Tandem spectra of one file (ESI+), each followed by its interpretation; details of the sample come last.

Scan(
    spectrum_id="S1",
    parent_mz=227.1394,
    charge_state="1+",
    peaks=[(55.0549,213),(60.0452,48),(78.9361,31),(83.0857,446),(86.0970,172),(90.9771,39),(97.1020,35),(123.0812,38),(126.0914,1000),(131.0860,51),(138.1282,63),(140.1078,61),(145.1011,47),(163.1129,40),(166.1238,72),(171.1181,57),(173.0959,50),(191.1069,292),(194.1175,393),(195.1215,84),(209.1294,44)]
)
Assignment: Best ion formula, uncertain: C11H19N2O3+. Another ion of the same compound would help confirm this. Observed at 2.7 min.
Annotated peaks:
- 209.1294 C11H17N2O2+ loss of H2O
- 140.1078 C8H14NO+ loss of C3H5NO2
- 138.1282 C9H16N+ loss of C2H3NO3
- 131.0860 C10H11+ loss of CH8N2O3
- 126.0914 C7H12NO+
- 86.0970 C5H12N+
- 83.0857 C6H11+
- 60.0452 C2H6NO+
- 55.0549 C4H7+

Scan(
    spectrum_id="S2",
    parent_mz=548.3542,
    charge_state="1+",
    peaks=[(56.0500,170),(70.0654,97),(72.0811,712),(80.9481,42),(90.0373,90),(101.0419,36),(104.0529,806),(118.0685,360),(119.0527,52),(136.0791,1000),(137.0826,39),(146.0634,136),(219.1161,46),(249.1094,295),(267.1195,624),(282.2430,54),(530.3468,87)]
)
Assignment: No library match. Ranked ion formulas (unconfirmed): C27H54N3O4S2+ (score 0.10, explains 95%). Small ions: 72.0811 C4H10N+, 70.0654 C4H8N+, 56.0500 C3H6N+. Observed at 6.7 min.

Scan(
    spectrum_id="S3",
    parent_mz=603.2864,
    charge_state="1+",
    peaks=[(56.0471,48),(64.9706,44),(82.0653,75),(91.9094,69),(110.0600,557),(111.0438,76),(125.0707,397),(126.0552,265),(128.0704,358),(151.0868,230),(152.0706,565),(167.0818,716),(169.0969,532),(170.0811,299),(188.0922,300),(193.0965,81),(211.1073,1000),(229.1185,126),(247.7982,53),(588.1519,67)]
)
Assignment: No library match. No confident formula. Small ions: 170.0811 C8H12NO3+, 167.0818 C8H11N2O2+, 152.0706 C8H10NO2+, 151.0868 C8H11N2O+, 128.0704 C6H10NO2+, 126.0552 C6H8NO2+, 125.0707 C6H9N2O+, 111.0438 C6H7O2+, 110.0600 C6H8NO+, 82.0653 C5H8N+. Observed at 2.9 min.

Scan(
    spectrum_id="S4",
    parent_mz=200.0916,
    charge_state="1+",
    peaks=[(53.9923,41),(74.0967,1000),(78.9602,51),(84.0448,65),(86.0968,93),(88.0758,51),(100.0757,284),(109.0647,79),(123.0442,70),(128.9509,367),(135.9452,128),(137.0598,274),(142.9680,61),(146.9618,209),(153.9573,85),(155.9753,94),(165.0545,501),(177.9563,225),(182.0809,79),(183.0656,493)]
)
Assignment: Composition C9H14NO4+; not identified further. Observed at 0.8 min.

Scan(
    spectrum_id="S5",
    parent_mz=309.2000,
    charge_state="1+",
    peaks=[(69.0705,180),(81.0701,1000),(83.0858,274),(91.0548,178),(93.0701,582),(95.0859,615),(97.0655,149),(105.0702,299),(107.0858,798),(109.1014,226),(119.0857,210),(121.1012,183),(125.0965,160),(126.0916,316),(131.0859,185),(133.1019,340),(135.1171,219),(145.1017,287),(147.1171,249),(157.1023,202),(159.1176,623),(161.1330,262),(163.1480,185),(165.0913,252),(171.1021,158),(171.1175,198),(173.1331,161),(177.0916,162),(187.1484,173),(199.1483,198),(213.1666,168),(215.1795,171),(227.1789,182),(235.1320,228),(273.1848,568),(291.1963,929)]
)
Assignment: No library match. No confident formula. Small ions: 173.1331 C13H17+, 163.1480 C12H19+, 161.1330 C12H17+, 147.1171 C11H15+, 145.1017 C11H13+, 135.1171 C10H15+, 131.0859 C10H11+, 126.0916 C7H12NO+, 125.0965 C8H13O+, 121.1012 C9H13+, 119.0857 C9H11+, 109.1014 C8H13+, 107.0858 C8H11+, 105.0702 C8H9+, 95.0859 C7H11+, 93.0701 C7H9+, 91.0548 C7H7+, 83.0858 C6H11+, 81.0701 C6H9+, 69.0705 C5H9+. Commonly read as 91.0548 (benzyl or tropylium), though other structures fit. Observed at 4.4 min.

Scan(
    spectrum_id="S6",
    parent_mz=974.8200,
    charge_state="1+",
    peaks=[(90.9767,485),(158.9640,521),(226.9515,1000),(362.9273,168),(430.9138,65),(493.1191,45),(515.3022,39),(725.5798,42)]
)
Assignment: Reads as salt cluster ion (C14H10O24F6Na13+). Observed at 11.8 min.

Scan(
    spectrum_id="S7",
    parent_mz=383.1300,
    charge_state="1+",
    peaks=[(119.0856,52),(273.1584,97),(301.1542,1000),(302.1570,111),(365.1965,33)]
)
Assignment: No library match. Ranked ion formulas (unconfirmed): C17H24ClN4O2S+ (score 0.10, explains 71%). Small ions: 119.0856 C9H11+. Observed at 3.8 min.

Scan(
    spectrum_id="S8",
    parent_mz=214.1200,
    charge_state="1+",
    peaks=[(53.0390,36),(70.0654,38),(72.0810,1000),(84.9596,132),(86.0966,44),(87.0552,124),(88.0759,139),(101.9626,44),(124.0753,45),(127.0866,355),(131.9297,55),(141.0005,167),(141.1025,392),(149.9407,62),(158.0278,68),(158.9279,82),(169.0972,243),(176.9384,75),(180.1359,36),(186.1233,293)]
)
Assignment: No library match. No confident formula. Small ions: 169.0972 C8H13N2O2+, 141.1025 C7H13N2O+, 127.0866 C6H11N2O+, 88.0759 C4H10NO+, 87.0552 C3H7N2O+, 72.0810 C4H10N+. Observed at 0.9 min.

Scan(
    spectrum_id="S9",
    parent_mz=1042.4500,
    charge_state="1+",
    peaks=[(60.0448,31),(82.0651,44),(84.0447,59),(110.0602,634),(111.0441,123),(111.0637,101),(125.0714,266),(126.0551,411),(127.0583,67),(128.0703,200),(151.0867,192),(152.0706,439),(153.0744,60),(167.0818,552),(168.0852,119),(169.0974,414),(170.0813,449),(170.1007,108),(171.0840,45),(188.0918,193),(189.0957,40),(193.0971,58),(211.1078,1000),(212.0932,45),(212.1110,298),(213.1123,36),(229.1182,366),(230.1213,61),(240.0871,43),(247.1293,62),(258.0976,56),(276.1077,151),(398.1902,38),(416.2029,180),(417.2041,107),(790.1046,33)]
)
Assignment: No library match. No confident formula. Small ions: 170.0813 C8H12NO3+, 169.0974 C8H13N2O2+, 167.0818 C8H11N2O2+, 152.0706 C8H10NO2+, 151.0867 C8H11N2O+, 126.0551 C6H8NO2+, 125.0714 C6H9N2O+, 111.0441 C6H7O2+, 110.0602 C6H8NO+, 84.0447 C4H6NO+. Observed at 2.9 min.

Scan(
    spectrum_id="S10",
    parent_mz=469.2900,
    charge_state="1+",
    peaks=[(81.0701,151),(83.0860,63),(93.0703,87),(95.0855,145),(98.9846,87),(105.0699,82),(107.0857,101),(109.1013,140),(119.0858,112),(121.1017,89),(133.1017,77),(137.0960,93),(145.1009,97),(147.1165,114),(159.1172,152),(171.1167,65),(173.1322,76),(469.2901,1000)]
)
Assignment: Ion C27H42NaO5+, likely [M+Na]+ of C27H42O5; structure open. Observed at 4.5 min.
Annotated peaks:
- 469.2901 precursor
- 173.1322 C13H17+
- 171.1167 C13H15+
- 159.1172 C12H15+
- 147.1165 C11H15+
- 145.1009 C11H13+
- 137.0960 C9H13O+
- 133.1017 C10H13+
- 121.1017 C9H13+
- 119.0858 C9H11+
- 109.1013 C8H13+
- 107.0857 C8H11+
- 105.0699 C8H9+
- 95.0855 C7H11+
- 93.0703 C7H9+
- 83.0860 C6H11+
- 81.0701 C6H9+

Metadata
Organism: Rattus norvegicus
MS platform: Q Exactive
Preparation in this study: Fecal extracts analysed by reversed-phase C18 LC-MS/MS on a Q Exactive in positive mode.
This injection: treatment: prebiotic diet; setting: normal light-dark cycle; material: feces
Project: ONR Primary - Rat - fecal
MassIVE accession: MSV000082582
